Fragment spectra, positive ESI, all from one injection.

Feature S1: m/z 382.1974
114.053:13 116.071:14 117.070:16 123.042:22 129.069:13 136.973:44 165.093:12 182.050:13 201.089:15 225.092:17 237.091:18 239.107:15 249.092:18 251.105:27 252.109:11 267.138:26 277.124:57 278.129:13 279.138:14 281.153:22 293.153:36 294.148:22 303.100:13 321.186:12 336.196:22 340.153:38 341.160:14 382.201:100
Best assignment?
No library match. Formula: undetermined. Neutral losses: C3H6 to 340.153. Low-mass fragments fit 116.071 C5H10NO2+. tR 427 s.

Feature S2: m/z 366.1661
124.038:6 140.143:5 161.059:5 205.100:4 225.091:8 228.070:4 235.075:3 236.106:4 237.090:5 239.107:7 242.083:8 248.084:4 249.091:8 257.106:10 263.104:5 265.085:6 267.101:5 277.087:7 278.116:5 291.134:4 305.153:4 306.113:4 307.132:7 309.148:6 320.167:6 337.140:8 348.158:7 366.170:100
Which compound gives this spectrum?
Best ion formula, uncertain: C22H24NO4+. A better scan would help confirm this. tR 403 s.
Annotated peaks: 124.038 C6H6NO2+; 161.059 C10H9O2+; 205.100 C16H13+ (C6H11NO4 lost); 225.091 C15H13O2+ (C7H11NO2 lost); 235.075 C16H11O2+ (C6H13NO2 lost); 236.106 C16H14NO+ (C6H10O3 lost); 237.090 C16H13O2+ (C6H11NO2 lost); 239.107 C16H15O2+ (C6H9NO2 lost); 249.091 C17H13O2+ (C5H11NO2 lost); 263.104 C18H15O2+ (C4H9NO2 lost); 265.085 C17H13O3+ (C5H11NO lost); 267.101 C17H15O3+ (C5H9NO lost); 278.116 C18H16NO2+ (C4H8O2 lost); 291.134 C20H19O2+ (C2H5NO2 lost); 305.153 C21H21O2+ (CH3NO2 lost); 306.113 C19H16NO3+ (C3H8O lost); 307.132 C20H19O3+ (C2H5NO lost); 309.148 C20H21O3+ (C2H3NO lost); 337.140 C21H21O4+ (CH3N lost); 348.158 C22H22NO3+ (H2O lost); 366.170 precursor

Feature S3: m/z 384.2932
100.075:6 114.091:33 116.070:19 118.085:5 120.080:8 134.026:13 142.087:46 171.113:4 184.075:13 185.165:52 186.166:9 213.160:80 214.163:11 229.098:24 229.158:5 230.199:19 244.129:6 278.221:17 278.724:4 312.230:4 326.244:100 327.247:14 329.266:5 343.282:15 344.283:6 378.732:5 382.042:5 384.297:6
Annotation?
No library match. Formula: undetermined. Low-mass fragments fit 118.085 C5H12NO2+, 116.070 C5H10NO2+. tR 330 s.

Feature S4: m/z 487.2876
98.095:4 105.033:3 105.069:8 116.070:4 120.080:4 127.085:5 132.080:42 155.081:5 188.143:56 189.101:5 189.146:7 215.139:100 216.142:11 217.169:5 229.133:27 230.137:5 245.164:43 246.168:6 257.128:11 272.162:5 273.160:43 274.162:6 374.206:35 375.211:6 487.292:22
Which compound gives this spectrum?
Ion C26H39N4O5+, likely [M+H]+ of C26H38N4O5; structure open. tR 385 s.
Annotated peaks: 105.069 C8H9+; 116.070 C5H10NO2+; 127.085 C6H11N2O+; 132.080 C9H10N+; 155.081 C7H11N2O2+; 188.143 C13H18N+; 189.101 C11H13N2O+; 215.139 C10H19N2O3+; 217.169 C14H21N2+; 229.133 C14H17N2O+; 245.164 C15H21N2O+; 257.128 C15H17N2O2+; 273.160 C16H21N2O2+; 487.292 precursor

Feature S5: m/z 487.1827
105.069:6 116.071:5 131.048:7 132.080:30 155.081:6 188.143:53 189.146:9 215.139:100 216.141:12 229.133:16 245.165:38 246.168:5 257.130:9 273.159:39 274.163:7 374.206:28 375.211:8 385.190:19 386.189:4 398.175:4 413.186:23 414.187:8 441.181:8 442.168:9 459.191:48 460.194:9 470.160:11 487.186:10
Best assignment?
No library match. Tentative formulas, best first: C20H31N4O8S+ (93% of fragment height). Neutral losses: NH3 to 470.160, CO to 459.191, C2H2O3 to 413.186. tR 389 s.

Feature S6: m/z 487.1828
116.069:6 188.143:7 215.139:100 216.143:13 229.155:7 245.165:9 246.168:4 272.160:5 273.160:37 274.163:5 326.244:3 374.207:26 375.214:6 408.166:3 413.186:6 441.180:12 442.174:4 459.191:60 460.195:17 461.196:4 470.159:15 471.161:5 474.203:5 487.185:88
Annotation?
Best ion formula, uncertain: C28H27N2O6+. The call may need more than this one scan. tR 391 s.

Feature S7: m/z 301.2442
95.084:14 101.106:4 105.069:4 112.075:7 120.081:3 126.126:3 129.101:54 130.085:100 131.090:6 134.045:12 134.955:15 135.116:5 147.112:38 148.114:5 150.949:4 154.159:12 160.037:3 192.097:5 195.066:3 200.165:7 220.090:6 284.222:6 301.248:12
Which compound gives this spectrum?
Tentatively Lys-C10:0, CCCCCCCCCC(=O)NC(CCCCN)C(=O)O (C16H32N2O3, [M+H]+). Likely class: Carboxylic acids and derivatives. A better scan would help confirm this. tR 411 s.
Annotated peaks: 95.084 C7H11+; 112.075 C6H10NO+ (C10H23NO2 lost); 129.101 C6H13N2O+ (C10H20O2 lost); 130.085 C6H12NO2+ (C10H21NO lost); 135.116 C10H15+ (C6H18N2O3 lost); 147.112 C6H15N2O2+ (C10H18O lost); 154.159 C10H20N+ (C6H13NO3 lost); 200.165 C11H22NO2+ (C5H11NO lost); 284.222 C16H30NO3+ (NH3 lost); 301.248 precursor
Structure candidates for C16H32N2O3 [M+H]+, most likely first: 0.65 Lys-C10:0, CCCCCCCCCC(=O)NC(CCCCN)C(=O)O; 0.35 not listed

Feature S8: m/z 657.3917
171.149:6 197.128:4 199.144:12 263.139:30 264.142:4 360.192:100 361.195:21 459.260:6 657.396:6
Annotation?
Likely CC(C)C(N)C(=O)NC(C(=O)NC(C(=O)N1CCCC1C(=O)N1CCCC1C(=O)NC(Cc1ccccc1)C(=O)O)C(C)C)C(C)C or a close isomer (C34H52N6O7, [M+H]+). Likely class: Polypeptides. tR 345 s.
Annotated peaks: 171.149 C9H19N2O+; 199.144 C10H19N2O2+; 459.260 C24H35N4O5+ (C10H18N2O2 lost); 657.396 precursor
Structure candidates for C34H52N6O7 [M+H]+, most likely first: 0.72 CC(C)C(N)C(=O)NC(C(=O)NC(C(=O)N1CCCC1C(=O)N1CCCC1C(=O)NC(Cc1ccccc1)C(=O)O)C(C)C)C(C)C; 0.28 not listed

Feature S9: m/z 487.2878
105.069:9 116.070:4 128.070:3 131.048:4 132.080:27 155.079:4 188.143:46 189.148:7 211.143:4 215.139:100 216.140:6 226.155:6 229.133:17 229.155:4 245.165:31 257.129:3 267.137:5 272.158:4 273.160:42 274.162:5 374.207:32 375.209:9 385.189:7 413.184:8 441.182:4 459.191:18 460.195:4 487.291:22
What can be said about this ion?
Ion C26H39N4O5+, likely [M+H]+ of C26H38N4O5; structure open. tR 388 s.
Annotated peaks: 105.069 C8H9+; 116.070 C5H10NO2+; 131.048 C9H7O+; 132.080 C9H10N+; 155.079 C7H11N2O2+; 188.143 C13H18N+; 215.139 C10H19N2O3+; 229.133 C14H17N2O+; 245.165 C15H21N2O+; 267.137 C18H19O2+; 273.160 C16H21N2O2+; 385.189 C20H25N4O4+ (C6H14O lost); 487.291 precursor

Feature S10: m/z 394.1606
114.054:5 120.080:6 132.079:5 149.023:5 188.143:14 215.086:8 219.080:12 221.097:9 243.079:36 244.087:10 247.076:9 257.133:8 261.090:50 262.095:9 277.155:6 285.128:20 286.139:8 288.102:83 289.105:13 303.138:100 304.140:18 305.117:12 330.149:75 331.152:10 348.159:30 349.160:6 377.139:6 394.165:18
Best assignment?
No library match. Tentative formulas, best first: C23H24NO5+ (100% of fragment height). Top candidate: [M+H]+ of C23H23NO5. If C23H24NO5+: fragments: 377.139 C23H21O5+, 348.159 C22H22NO3+, 330.149 C22H20NO2+, 305.117 C20H17O3+, 303.138 C21H19O2+, 288.102 C19H14NO2+, 286.139 C17H20NO3+, 285.128 C21H17O+, 277.155 C20H21O+, 261.090 C18H13O2+, 257.133 C20H17+, 247.076 C17H11O2+, 243.079 C18H11O+, 221.097 C16H13O+, 219.080 C16H11O+, 215.086 C17H11+, 188.143 C13H18N+, 149.023 C8H5O3+, 132.079 C9H10N+, 114.054 C5H8NO2+. tR 419 s.

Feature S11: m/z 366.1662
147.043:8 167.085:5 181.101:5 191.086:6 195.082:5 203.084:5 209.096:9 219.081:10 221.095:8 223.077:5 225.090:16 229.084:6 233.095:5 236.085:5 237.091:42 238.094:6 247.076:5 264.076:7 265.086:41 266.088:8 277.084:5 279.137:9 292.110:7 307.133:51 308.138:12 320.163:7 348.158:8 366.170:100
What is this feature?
Best ion formula, uncertain: C22H24NO4+. tR 430 s.
Annotated peaks: 147.043 C9H7O2+; 167.085 C13H11+ (C9H13NO4 lost); 181.101 C14H13+ (C8H11NO4 lost); 191.086 C15H11+ (C7H13NO4 lost); 203.084 C16H11+ (C6H13NO4 lost); 209.096 C15H13O+ (C7H11NO3 lost); 219.081 C16H11O+ (C6H13NO3 lost); 221.095 C16H13O+ (C6H11NO3 lost); 225.090 C15H13O2+ (C7H11NO2 lost); 229.084 C14H13O3+ (C8H11NO lost); 233.095 C17H13O+ (C5H11NO3 lost); 237.091 C16H13O2+ (C6H11NO2 lost); 247.076 C17H11O2+ (C5H13NO2 lost); 265.086 C17H13O3+ (C5H11NO lost); 277.084 C18H13O3+ (C4H11NO lost); 279.137 C19H19O2+ (C3H5NO2 lost); 307.133 C20H19O3+ (C2H5NO lost); 320.163 C21H22NO2+ (CH2O2 lost); 348.158 C22H22NO3+ (H2O lost); 366.170 precursor

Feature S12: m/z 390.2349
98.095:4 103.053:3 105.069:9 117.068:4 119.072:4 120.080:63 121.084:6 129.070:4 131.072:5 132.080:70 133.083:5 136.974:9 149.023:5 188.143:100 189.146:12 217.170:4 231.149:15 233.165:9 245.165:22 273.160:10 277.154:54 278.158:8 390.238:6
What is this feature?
Best ion formula, uncertain: C21H32N3O4+. tR 415 s.
Annotated peaks: 105.069 C8H9+; 129.070 C10H9+; 132.080 C9H10N+; 149.023 C8H5O3+; 188.143 C13H18N+; 217.170 C14H21N2+ (C7H11NO4 lost); 231.149 C14H19N2O+ (C7H13NO3 lost); 233.165 C14H21N2O+ (C7H11NO3 lost); 245.165 C15H21N2O+ (C6H11NO3 lost); 273.160 C16H21N2O2+ (C5H11NO2 lost); 390.238 precursor

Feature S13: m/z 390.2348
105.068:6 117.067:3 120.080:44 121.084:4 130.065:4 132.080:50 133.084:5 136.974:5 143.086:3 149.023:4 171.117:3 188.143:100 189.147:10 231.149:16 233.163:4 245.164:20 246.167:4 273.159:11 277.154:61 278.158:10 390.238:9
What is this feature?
Best ion formula, uncertain: C21H32N3O4+. tR 416 s.
Annotated peaks: 105.068 C8H9+; 132.080 C9H10N+; 188.143 C13H18N+; 231.149 C14H19N2O+ (C7H13NO3 lost); 245.164 C15H21N2O+ (C6H11NO3 lost); 273.159 C16H21N2O2+ (C5H11NO2 lost); 390.238 precursor

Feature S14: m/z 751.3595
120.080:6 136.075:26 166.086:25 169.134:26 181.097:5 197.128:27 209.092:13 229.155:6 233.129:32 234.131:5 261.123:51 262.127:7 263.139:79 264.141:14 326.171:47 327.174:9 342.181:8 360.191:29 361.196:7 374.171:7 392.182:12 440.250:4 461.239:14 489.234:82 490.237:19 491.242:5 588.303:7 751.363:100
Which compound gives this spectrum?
Likely CC(C)C(NC(=O)C1CCCN1C(=O)C(N)Cc1ccc(O)cc1)C(=O)NC(CCC(=O)O)C(=O)N1CCCC1C(=O)NC(Cc1ccccc1)C(=O)O or a close isomer (C38H50N6O10, [M+H]+). Likely class: Carboxylic acids and derivatives. tR 321 s.
Annotated peaks: 136.075 C8H10NO+; 166.086 C9H12NO2+; 169.134 C9H17N2O+; 181.097 C9H13N2O2+; 197.128 C10H17N2O2+; 209.092 C10H13N2O3+; 229.155 C11H21N2O3+; 751.363 precursor
Structure candidates for C38H50N6O10 [M+H]+, most likely first: 0.78 CC(C)C(NC(=O)C1CCCN1C(=O)C(N)Cc1ccc(O)cc1)C(=O)NC(CCC(=O)O)C(=O)N1CCCC1C(=O)NC(Cc1ccccc1)C(=O)O; 0.22 not listed

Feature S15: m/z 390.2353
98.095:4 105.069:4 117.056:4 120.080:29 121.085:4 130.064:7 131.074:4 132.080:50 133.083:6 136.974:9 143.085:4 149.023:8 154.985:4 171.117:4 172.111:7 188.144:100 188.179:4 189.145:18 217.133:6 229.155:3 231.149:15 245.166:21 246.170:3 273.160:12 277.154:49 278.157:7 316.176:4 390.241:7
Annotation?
Best ion formula, uncertain: C21H32N3O4+. tR 396 s.
Annotated peaks: 117.056 C5H9O3+; 130.064 C9H8N+; 132.080 C9H10N+; 143.085 C11H11+; 149.023 C8H5O3+; 171.117 C13H15+; 172.111 C12H14N+; 188.144 C13H18N+; 217.133 C13H17N2O+ (C8H15NO3 lost); 231.149 C14H19N2O+ (C7H13NO3 lost); 245.166 C15H21N2O+ (C6H11NO3 lost); 273.160 C16H21N2O2+ (C5H11NO2 lost); 390.241 precursor

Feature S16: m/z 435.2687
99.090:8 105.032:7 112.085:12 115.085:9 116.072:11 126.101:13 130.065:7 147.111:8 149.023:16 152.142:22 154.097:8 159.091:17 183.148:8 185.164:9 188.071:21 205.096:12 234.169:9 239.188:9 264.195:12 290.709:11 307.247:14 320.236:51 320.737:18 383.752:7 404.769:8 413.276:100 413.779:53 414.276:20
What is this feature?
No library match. Formula: undetermined. Low-mass fragments fit 116.072 C5H10NO2+, 115.085 C5H11N2O+, 99.090 C5H11N2+. tR 391 s.

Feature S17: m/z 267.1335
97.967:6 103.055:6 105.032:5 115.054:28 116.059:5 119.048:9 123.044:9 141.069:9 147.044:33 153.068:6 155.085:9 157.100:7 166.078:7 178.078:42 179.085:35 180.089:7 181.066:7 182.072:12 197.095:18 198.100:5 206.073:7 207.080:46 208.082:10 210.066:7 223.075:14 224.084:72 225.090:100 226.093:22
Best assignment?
Reads as calcium adduct ion (CaC9H25NO5+). tR 405 s.

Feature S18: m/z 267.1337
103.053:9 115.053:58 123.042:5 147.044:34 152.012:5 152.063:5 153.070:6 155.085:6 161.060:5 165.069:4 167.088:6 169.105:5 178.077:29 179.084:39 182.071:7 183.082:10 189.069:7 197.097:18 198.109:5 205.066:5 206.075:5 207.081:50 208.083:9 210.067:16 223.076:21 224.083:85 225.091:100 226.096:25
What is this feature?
Reads as calcium adduct ion (CaC9H25NO5+). tR 404 s.

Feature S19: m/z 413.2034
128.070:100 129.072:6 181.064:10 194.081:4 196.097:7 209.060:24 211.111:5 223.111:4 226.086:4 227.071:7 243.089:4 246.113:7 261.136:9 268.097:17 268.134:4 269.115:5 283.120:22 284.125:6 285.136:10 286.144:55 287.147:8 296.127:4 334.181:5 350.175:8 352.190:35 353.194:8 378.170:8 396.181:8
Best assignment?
Best ion formula, uncertain: C23H29N2O5+. tR 431 s.
Annotated peaks: 128.070 C6H10NO2+; 181.064 C13H9O+; 194.081 C10H12NO3+; 196.097 C10H14NO3+; 209.060 C14H9O2+; 211.111 C15H15O+; 223.111 C16H15O+ (C7H14N2O4 lost); 226.086 C14H12NO2+ (C9H17NO3 lost); 246.113 C14H16NO3+ (C9H13NO2 lost); 261.136 C18H17N2+ (C5H12O5 lost); 268.097 C16H14NO3+ (C7H15NO2 lost); 268.134 C17H18NO2+ (C6H11NO3 lost); 269.115 C17H17O3+ (C6H12N2O2 lost); 283.120 C20H15N2+ (C3H14O5 lost); 285.136 C20H17N2+ (C3H12O5 lost); 286.144 C17H20NO3+ (C6H9NO2 lost); 334.181 C22H24NO2+ (CH5NO3 lost); 350.175 C22H24NO3+ (CH5NO2 lost); 352.190 C22H26NO3+ (CH3NO2 lost); 378.170 C23H24NO4+ (H2O + NH3 lost); 396.181 C23H26NO5+ (NH3 lost)

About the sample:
Organism: Photorhabdus or Xenorhabdus
MS platform: impact
Preparation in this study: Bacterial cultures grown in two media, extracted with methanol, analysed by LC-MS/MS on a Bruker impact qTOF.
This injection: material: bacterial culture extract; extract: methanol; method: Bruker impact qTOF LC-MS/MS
Data set: PhotoXeno Thai screen
